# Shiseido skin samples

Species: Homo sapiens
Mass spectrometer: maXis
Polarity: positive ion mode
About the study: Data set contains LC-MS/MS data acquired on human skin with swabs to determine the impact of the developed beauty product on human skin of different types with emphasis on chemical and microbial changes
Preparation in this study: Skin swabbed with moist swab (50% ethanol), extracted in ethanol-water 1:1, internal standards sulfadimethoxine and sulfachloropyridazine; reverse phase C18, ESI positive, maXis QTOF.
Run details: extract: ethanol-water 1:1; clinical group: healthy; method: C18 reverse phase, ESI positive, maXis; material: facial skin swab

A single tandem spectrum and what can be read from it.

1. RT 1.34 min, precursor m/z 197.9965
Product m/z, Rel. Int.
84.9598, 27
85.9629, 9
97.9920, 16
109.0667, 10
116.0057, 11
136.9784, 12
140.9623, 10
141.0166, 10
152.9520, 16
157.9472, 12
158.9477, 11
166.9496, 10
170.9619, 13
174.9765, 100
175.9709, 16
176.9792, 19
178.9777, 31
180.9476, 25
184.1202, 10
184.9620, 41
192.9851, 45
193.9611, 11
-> No confident match or formula.
